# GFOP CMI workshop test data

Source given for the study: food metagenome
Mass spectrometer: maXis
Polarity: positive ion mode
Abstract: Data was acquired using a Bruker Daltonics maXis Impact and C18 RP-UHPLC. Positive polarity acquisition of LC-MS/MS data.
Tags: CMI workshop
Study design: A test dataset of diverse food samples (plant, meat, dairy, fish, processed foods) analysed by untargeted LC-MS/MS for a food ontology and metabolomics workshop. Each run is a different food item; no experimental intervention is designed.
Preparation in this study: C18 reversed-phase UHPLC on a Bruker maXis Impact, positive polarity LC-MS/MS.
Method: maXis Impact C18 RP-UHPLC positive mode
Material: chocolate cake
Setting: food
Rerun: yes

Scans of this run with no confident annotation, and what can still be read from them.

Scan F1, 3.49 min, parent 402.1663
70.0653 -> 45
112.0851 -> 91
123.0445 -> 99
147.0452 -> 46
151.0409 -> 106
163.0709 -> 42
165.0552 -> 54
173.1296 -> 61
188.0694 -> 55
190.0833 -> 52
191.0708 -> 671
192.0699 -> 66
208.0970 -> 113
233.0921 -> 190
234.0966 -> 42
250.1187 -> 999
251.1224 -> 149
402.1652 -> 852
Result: C20H24N3O6+; most likely C20H23N3O6 as [M+H]+. No structure assigned.
Peak assignments: 70.0653: C4H8N+ | 123.0445: C7H7O2+ | 163.0709: C5H11N2O4+ | 165.0552: C9H9O3+ | 173.1296: C8H17N2O2+ | 190.0833: C6H12N3O4+ | 191.0708: C11H11O3+ | 208.0970: C11H14NO3+ | 233.0921: C12H13N2O3+ | 250.1187: C12H16N3O3+ | 402.1652: precursor

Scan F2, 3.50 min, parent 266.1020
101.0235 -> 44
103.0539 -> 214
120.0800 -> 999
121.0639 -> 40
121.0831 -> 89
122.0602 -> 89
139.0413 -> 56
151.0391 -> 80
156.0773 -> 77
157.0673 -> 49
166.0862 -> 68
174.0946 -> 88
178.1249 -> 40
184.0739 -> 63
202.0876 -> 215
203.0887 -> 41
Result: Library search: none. No formula scored well. Low-mass fragments fit 122.0602 C7H8NO+, 103.0539 C8H7+.

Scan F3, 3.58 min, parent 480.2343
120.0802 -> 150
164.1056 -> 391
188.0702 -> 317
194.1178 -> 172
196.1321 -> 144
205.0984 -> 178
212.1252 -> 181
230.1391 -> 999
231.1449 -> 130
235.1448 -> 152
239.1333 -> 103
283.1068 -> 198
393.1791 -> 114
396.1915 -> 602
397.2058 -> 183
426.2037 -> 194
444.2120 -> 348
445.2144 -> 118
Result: C23H34N3O8+; most likely C23H33N3O8 as [M+H]+. No structure assigned.
Possible structures for C23H33N3O8 [M+H]+ (probability): CC(C)CC(NCC(=O)C(O)C(O)C(O)CO)C(=O)NC(Cc1c[nH]c2ccccc12)C(=O)O (in silico), p=15% | CCC(C)C(NCC(=O)C(O)C(O)C(O)CO)C(=O)NC(Cc1c[nH]c2ccccc12)C(=O)O (in silico), p=4% | something else, p=81%
Peak assignments: 120.0802: C8H10N+ | 188.0702: C11H10NO2+ | 194.1178: C11H16NO2+ | 212.1252: C6H18N3O5+ | 230.1391: C11H20NO4+ | 235.1448: C13H19N2O2+ | 393.1791: C20H27NO7+• | 396.1915: C22H26N3O4+ loss of CH8O4 | 426.2037: C23H28N3O5+ loss of 3 H2O | 444.2120: C23H30N3O6+ loss of 2 H2O

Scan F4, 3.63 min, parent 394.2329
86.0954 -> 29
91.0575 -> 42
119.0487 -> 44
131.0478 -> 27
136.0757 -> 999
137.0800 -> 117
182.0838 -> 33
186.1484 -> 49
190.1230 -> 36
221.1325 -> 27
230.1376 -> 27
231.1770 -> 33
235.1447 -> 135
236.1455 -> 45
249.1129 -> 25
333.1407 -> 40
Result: C20H32N3O5+; most likely C20H31N3O5 as [M+H]+. No structure assigned.
Possible structures for C20H31N3O5 [M+H]+ (probability): Tyr-Val-Ile, CCC(C)C(NC(=O)C(NC(=O)C(N)Cc1ccc(O)cc1)C(C)C)C(=O)O, p=8% | Tyr-Val-Leu, CC(C)CC(NC(=O)C(NC(=O)C(N)Cc1ccc(O)cc1)C(C)C)C(=O)O, p=7% | something else, p=85%
Peak assignments: 119.0487: C8H7O+ | 136.0757: C8H10NO+ | 186.1484: C10H20NO2+ | 235.1447: C13H19N2O2+

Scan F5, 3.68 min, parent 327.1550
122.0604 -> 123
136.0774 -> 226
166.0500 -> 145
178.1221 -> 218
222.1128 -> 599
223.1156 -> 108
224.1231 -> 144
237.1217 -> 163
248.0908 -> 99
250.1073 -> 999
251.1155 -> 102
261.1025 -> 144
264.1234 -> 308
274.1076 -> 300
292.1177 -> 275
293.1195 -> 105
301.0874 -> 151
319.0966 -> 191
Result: C15H23N2O6+; most likely C15H22N2O6 as [M+H]+. No structure assigned.
Peak assignments: 122.0604: C7H8NO+ | 166.0500: C8H8NO3+ | 178.1221: C11H16NO+ | 222.1128: C12H16NO3+ | 250.1073: C13H16NO4+ loss of C2H7NO2 | 251.1155: C13H17NO4+• | 264.1234: C14H18NO4+ loss of CH5NO2 | 274.1076: C15H16NO4+ loss of 2 H2O + NH3 | 292.1177: C15H18NO5+ loss of H2O + NH3

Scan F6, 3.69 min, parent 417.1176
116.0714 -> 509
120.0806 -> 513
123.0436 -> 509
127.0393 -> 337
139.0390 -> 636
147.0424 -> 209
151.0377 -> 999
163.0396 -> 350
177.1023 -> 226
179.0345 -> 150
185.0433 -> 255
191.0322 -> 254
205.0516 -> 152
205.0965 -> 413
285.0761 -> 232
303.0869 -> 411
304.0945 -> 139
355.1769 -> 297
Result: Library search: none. No formula scored well. Losses from the precursor: C5H8O4 to 285.0761. Low-mass fragments fit 139.0390 C7H7O3+, 127.0393 C6H7O3+, 120.0806 C8H10N+, 116.0714 C5H10NO2+. Often a marker: 120.0806 (phenylalanine immonium); isomers are possible.

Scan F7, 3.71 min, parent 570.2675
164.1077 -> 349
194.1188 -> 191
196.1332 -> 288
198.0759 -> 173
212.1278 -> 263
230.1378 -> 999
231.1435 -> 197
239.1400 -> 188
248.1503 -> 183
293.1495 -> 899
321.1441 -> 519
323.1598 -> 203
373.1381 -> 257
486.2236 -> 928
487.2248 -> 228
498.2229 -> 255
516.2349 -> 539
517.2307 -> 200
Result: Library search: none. No formula scored well. Losses from the precursor: 3 H2O to 516.2349. Low-mass fragments fit 164.1077 C10H14NO+.

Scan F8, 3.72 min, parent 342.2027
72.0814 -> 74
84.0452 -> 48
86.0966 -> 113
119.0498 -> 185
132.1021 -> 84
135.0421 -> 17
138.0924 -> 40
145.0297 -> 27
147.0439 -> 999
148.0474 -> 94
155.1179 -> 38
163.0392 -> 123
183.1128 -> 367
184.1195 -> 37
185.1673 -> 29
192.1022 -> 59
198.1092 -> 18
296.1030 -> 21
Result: Best ion formula, uncertain: C16H28N3O5+. This ion alone may not settle the call.
Peak assignments: 72.0814: C4H10N+ | 84.0452: C4H6NO+ | 86.0966: C5H12N+ | 119.0498: C8H7O+ | 132.1021: C6H14NO2+ | 147.0439: C9H7O2+ | 163.0392: C9H7O3+ | 183.1128: C9H15N2O2+ | 192.1022: C11H14NO2+

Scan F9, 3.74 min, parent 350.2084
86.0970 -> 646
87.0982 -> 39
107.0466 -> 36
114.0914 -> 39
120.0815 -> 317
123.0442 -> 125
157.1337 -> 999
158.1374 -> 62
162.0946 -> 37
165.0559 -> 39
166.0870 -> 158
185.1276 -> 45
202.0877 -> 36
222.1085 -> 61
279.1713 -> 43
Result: [M+H]+ of C18H27N3O4; a weak lead is Ile-Ala-Phe, CCC(C)C(N)C(=O)NC(C)C(=O)NC(Cc1ccccc1)C(=O)O or something close to it. Class: Polypeptides.
Possible structures for C18H27N3O4 [M+H]+ (probability): Ile-Ala-Phe, CCC(C)C(N)C(=O)NC(C)C(=O)NC(Cc1ccccc1)C(=O)O, p=70% | Leu-Ala-Phe, CC(C)CC(N)C(=O)NC(C)C(=O)NC(Cc1ccccc1)C(=O)O, p=6% | something else, p=24%
Peak assignments: 86.0970: C5H12N+ | 120.0815: C8H10N+ | 123.0442: C7H7O2+ | 157.1337: C8H17N2O+ | 166.0870: C9H12NO2+ | 279.1713: C15H23N2O3+ loss of C3H5NO

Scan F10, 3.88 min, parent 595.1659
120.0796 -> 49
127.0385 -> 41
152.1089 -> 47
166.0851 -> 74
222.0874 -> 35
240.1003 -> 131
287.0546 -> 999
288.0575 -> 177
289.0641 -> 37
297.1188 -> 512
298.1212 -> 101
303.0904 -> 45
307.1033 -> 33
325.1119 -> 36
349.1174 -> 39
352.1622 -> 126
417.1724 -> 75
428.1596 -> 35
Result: Best ion formula, uncertain: C27H31O15+. Class: Flavonoids.
Peak assignments: 127.0385: C6H7O3+ | 240.1003: C12H16O5+• | 287.0546: C15H11O6+ | 297.1188: C11H21O9+

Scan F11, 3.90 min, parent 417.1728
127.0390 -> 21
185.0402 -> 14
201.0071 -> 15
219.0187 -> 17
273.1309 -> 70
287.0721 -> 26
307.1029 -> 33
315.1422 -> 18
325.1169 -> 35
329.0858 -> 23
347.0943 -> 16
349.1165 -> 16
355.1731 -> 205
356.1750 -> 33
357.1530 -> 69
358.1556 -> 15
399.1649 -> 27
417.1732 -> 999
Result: [M+Na]+ of C17H30O10; a weak lead is CCCC(C)OC1OC(COC(=O)CC(C)(O)CC(=O)O)C(O)C(O)C1O or something close to it.
Possible structures for C17H30O10 [M+Na]+ (probability): CCCC(C)OC1OC(COC(=O)CC(C)(O)CC(=O)O)C(O)C(O)C1O, p=52% | something else, p=48%
Peak assignments: 127.0390: C6H7O3+ | 273.1309: C11H22NaO6+ | 307.1029: C12H19O9+ | 315.1422: C13H24NaO7+ | 329.0858: C12H18NaO9+ loss of C5H12O | 347.0943: C12H20NaO10+ loss of C5H10 | 355.1731: C16H28NaO7+ loss of CH2O3 | 357.1530: C15H26NaO8+ loss of C2H4O2 | 417.1732: precursor

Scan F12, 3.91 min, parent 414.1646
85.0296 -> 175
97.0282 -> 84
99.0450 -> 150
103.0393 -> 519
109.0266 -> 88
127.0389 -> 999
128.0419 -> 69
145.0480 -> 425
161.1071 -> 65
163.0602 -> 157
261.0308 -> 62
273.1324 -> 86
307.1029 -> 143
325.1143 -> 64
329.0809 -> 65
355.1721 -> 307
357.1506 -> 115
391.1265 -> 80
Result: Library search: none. No formula scored well. Low-mass fragments fit 161.1071 C10H13N2+, 127.0389 C6H7O3+, 103.0393 C4H7O3+.

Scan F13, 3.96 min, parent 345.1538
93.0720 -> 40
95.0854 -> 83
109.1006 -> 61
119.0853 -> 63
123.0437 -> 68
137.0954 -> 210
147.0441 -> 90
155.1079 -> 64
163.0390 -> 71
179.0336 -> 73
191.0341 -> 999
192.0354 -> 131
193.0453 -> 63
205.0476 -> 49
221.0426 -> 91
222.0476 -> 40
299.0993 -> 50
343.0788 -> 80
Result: Best ion formula, uncertain: C16H25O8+. A better scan would help confirm this. Much of the strong signal is not assigned to this ion.

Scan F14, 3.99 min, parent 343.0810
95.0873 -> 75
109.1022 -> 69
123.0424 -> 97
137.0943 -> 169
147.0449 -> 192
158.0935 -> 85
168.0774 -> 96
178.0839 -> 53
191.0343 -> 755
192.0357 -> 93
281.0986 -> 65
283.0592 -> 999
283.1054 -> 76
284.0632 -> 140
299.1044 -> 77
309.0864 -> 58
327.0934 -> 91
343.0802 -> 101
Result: Best ion formula, uncertain: C18H15O7+.
Peak assignments: 147.0449: C9H7O2+ | 191.0343: C10H7O4+ | 283.0592: C16H11O5+ loss of C2H4O2 | 343.0802: precursor

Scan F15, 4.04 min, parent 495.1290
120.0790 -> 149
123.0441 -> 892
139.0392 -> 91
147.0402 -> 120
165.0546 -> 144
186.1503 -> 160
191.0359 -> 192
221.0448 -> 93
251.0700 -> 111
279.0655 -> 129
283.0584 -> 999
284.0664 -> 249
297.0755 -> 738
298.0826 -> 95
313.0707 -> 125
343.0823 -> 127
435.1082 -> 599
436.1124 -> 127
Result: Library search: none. No formula scored well. Losses from the precursor: C2H4O2 to 435.1082. Low-mass fragments fit 139.0392 C7H7O3+, 123.0441 C7H7O2+.
